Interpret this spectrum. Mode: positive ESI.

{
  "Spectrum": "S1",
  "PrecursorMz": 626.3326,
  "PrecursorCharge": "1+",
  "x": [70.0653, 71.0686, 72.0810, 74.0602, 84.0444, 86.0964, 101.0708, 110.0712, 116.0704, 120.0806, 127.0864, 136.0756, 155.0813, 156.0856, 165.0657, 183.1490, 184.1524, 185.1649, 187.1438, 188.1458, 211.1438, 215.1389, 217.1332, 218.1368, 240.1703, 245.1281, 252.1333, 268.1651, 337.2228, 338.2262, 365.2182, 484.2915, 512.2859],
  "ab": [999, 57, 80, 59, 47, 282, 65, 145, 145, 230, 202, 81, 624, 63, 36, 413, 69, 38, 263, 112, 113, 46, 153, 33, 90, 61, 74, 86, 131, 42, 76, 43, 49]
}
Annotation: Small ions: 155.0813 C7H11N2O2+, 136.0756 C8H10NO+, 127.0864 C6H11N2O+, 120.0806 C8H10N+, 116.0704 C5H10NO2+, 110.0712 C5H8N3+, 101.0708 C4H9N2O+, 86.0964 C5H12N+, 74.0602 C3H8NO+, 72.0810 C4H10N+, 70.0653 C4H8N+. Possible markers: 120.0806 (phenylalanine immonium), 86.0964 (leucine or isoleucine immonium), 70.0653 (proline immonium). Retention 263 s.

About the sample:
Organism: Escherichia coli
Instrument: Q Exactive
Preparation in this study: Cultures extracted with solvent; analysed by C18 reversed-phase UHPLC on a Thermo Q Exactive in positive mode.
Method: C18 RP-UHPLC positive, Q Exactive
Dataset: cheese cultures - Jan 2018
Keywords: cheese, bacteria, fungi, untargeted
